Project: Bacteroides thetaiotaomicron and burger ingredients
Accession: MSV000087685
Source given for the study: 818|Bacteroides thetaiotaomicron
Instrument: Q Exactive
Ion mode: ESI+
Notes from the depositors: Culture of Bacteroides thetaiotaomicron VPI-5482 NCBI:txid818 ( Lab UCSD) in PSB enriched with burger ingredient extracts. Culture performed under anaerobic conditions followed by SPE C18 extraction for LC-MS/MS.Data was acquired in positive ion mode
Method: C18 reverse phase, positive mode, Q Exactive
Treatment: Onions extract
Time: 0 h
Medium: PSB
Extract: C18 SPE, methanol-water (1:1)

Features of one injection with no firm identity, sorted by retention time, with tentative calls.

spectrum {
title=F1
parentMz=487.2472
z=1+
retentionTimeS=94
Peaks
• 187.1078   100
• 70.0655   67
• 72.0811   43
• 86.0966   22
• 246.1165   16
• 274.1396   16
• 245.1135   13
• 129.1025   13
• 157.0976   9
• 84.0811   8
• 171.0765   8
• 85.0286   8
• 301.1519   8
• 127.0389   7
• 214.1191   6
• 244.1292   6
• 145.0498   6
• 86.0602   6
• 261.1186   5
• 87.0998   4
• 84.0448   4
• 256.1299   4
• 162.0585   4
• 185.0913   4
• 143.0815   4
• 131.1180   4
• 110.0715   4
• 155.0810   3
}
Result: Fragments with one fitting formula: 171.0765 C7H11N2O3+, 157.0976 C7H13N2O2+, 145.0498 C6H9O4+, 129.1025 C6H13N2O+, 127.0389 C6H7O3+, 86.0966 C5H12N+, 86.0602 C4H8NO+, 85.0286 C4H5O2+, 84.0811 C5H10N+, 72.0811 C4H10N+, 70.0655 C4H8N+. Candidate ion formulas, none certain: C23H39N2O7S+, score 0.11. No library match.

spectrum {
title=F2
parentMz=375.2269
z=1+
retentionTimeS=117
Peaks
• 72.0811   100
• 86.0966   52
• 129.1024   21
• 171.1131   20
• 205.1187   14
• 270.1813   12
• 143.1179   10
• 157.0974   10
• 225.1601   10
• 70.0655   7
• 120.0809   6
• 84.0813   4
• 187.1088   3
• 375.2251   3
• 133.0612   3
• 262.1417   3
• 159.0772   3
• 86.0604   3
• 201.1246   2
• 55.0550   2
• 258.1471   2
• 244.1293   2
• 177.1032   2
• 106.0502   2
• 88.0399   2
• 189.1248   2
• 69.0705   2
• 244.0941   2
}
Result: Fragments with one fitting formula: 171.1131 C8H15N2O2+, 157.0974 C7H13N2O2+, 143.1179 C7H15N2O+, 129.1024 C6H13N2O+, 120.0809 C8H10N+, 86.0966 C5H12N+, 72.0811 C4H10N+, 70.0655 C4H8N+. No confident formula. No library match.

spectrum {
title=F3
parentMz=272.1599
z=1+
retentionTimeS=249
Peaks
• 127.0866   100 C6H11N2O+
• 70.0655   93 C4H8N+
• 155.0816   60 C7H11N2O2+
• 215.1393   21 C10H19N2O3+ loss of C2H3NO
• 272.1603   17 C12H22N3O4+ (precursor)
• 86.0966   13 C5H12N+
• 72.0810   9 C4H10N+
• 84.0810   4 C5H10N+
• 129.1024   4 C6H13N2O+
• 120.0811   4
• 255.1345   4
• 158.0964   3
• 254.1494   3
• 128.0708   3
• 231.1134   2
• 182.0819   2
• 84.0448   2
• 175.1207   2
• 146.0600   2
• 110.0714   2
• 258.9187   1
• 89.9570   1
• 118.0855   1
}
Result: Tentatively Gly-Pro-Val, CC(C)C(NC(=O)C1CCCN1C(=O)CN)C(=O)O or a related isomer (C12H21N3O4, [M+H]+). Likely class: Polypeptides. (p = 0.68).
Ranked candidates for C12H21N3O4 [M+H]+: Gly-Pro-Val, CC(C)C(NC(=O)C1CCCN1C(=O)CN)C(=O)O (68%) | something else (32%)
